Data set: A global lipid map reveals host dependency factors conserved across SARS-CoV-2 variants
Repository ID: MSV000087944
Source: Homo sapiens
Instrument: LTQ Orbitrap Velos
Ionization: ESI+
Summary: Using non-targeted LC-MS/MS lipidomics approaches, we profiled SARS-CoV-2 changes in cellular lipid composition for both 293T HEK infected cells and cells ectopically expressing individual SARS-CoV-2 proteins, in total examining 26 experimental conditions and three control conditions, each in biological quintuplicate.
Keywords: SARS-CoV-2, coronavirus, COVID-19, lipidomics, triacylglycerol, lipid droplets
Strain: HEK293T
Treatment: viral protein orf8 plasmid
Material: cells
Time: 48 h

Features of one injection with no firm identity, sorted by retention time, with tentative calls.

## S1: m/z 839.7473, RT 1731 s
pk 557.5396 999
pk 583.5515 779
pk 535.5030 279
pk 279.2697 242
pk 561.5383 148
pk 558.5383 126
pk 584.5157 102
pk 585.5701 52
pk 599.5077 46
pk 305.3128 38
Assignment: Ion formula C53H100NaO5+; adduct and structure open. Another ion of the same compound would help confirm this.

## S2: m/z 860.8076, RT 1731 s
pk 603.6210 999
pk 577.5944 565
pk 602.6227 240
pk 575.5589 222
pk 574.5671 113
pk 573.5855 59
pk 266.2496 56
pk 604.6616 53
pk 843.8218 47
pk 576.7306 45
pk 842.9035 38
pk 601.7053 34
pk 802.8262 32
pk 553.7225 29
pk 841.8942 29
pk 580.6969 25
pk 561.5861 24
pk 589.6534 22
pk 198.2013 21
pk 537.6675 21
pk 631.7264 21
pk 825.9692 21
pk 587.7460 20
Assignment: Ion formula probably C55H106NO5+. A better scan would help confirm this.

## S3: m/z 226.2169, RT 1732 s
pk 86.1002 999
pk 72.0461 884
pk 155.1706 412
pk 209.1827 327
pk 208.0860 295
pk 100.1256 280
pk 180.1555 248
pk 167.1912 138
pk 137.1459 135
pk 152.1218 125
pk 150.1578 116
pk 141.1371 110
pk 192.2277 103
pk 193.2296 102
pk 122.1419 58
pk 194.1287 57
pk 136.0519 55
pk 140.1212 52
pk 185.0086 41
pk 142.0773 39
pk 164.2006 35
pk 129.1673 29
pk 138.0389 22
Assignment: Ion formula probably C14H28NO+. A better scan would help confirm this. Some main peaks are unassigned, so the spectrum may be mixed.

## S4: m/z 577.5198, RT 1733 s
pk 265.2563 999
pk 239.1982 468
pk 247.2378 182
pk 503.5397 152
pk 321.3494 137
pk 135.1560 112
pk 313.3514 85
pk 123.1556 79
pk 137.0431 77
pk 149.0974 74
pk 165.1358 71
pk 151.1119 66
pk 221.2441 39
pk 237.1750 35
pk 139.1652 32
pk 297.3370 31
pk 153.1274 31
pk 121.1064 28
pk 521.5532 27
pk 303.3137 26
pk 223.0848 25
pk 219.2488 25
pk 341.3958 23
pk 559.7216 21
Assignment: Ion formula probably C37H69O4+. Some main peaks are unassigned, so the spectrum may be mixed.

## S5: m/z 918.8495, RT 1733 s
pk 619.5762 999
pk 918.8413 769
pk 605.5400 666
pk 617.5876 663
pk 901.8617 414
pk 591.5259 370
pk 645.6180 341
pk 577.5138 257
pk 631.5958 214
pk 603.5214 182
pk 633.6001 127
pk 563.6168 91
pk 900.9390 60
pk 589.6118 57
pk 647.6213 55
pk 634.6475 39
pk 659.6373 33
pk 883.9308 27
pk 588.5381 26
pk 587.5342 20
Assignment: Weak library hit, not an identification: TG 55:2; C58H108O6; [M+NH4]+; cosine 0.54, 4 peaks. Formula: undetermined.

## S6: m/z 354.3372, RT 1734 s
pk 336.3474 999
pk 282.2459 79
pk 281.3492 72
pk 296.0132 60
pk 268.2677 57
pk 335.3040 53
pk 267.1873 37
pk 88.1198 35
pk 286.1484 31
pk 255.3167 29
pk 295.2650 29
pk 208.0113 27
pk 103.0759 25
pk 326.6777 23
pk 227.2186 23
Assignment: Ion formula C22H44NO2+; adduct and structure open. A better scan would help confirm this. Some main peaks are unassigned, so the spectrum may be mixed.

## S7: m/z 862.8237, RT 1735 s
pk 589.6087 999
pk 563.5751 810 <C38H75O2+>
pk 845.8209 704
pk 577.5287 205
pk 591.6324 49
pk 844.2421 48
pk 535.6306 47
pk 603.6641 40
pk 575.4318 23
Assignment: Ion formula probably C55H108NO5+. (p = 0.53)

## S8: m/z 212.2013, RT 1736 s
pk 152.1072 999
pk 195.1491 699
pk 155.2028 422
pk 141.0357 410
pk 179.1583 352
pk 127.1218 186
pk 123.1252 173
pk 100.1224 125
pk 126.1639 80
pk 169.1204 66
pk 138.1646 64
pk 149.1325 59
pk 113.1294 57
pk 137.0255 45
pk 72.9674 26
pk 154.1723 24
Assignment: Ion formula probably C13H26NO+. Some main peaks are unassigned, so the spectrum may be mixed.

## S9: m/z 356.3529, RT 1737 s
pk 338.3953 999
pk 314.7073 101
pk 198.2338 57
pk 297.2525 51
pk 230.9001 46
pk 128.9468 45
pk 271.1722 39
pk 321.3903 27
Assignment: Ion formula C22H46NO2+; adduct and structure open. Some main peaks are unassigned, so the spectrum may be mixed.

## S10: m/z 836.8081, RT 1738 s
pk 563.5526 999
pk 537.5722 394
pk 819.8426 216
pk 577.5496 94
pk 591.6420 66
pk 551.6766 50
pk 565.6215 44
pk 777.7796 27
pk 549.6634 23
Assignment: Ion formula C53H106NO5+; adduct and structure open. A better scan would help confirm this.

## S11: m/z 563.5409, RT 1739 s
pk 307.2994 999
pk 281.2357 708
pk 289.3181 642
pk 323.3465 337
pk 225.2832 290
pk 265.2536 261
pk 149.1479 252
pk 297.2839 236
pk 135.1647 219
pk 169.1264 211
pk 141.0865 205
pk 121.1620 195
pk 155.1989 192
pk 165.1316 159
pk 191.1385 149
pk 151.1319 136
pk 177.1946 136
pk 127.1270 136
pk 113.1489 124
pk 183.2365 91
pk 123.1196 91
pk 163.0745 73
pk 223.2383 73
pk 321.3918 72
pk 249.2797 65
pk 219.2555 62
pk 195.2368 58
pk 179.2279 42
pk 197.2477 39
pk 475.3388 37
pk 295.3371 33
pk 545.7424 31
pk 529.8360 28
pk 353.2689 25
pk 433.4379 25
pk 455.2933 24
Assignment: Ion formula probably C37H71O3+. Some main peaks are unassigned, so the spectrum may be mixed.

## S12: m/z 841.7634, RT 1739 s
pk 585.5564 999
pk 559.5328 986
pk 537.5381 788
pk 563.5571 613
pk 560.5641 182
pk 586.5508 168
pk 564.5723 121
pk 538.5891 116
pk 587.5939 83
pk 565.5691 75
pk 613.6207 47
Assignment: Ion formula probably C53H102NaO5+. Another ion of the same compound would help confirm this.

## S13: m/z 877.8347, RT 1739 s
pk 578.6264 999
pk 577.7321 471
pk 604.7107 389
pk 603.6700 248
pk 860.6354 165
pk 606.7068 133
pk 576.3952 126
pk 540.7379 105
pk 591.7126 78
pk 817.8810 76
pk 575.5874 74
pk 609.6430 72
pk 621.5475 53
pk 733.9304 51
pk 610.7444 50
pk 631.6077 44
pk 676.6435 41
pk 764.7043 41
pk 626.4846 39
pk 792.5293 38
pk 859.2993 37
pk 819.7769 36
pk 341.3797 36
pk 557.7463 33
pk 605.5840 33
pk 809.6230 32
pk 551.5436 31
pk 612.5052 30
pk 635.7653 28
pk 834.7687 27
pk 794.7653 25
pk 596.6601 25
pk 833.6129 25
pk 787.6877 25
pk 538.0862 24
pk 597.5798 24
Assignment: Ion formula probably C55H109N2O5+. A better scan would help confirm this.

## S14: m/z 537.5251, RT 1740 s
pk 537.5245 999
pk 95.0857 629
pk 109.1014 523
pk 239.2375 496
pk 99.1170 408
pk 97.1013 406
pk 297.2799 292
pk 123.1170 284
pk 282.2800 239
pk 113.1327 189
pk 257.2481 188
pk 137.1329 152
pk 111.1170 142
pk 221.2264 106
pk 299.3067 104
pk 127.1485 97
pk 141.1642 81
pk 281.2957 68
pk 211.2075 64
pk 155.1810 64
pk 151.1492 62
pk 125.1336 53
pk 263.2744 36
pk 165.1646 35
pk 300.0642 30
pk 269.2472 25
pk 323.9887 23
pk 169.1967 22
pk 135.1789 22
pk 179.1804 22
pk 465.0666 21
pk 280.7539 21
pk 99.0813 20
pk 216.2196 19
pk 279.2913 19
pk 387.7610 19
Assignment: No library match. Ranked ion formulas (unconfirmed): C35H69O3+ (80% of fragment height). Top candidate: [M+H]+ of C35H68O3. If C35H69O3+: assigned ions: 297.2799 C19H37O2+, 269.2472 C17H33O2+, 263.2744 C19H35+, 257.2481 C16H33O2+, 239.2375 C16H31O+, 221.2264 C16H29+, 165.1646 C12H21+, 151.1492 C11H19+, 141.1642 C10H21+, 137.1329 C10H17+, 127.1485 C9H19+, 125.1336 C9H17+, 123.1170 C9H15+, 113.1327 C8H17+, 111.1170 C8H15+, 109.1014 C8H13+, 99.1170 C7H15+, 97.1013 C7H13+, 95.0857 C7H11+.

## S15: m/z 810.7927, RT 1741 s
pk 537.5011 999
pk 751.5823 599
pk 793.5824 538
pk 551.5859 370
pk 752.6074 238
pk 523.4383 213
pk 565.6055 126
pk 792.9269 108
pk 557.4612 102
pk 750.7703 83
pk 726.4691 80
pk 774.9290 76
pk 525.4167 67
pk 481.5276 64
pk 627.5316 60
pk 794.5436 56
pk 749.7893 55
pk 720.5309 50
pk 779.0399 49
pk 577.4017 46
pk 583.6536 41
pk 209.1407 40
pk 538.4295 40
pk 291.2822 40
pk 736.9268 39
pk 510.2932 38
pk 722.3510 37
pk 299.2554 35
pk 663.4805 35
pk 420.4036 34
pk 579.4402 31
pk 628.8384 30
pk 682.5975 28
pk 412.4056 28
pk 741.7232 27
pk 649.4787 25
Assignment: Ion formula probably C51H104NO5+. Some main peaks are unassigned, so the spectrum may be mixed.

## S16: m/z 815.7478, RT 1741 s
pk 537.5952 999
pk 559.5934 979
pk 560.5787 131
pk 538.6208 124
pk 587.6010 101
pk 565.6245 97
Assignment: Ion formula probably C51H100NaO5+. Another ion of the same compound would help confirm this.
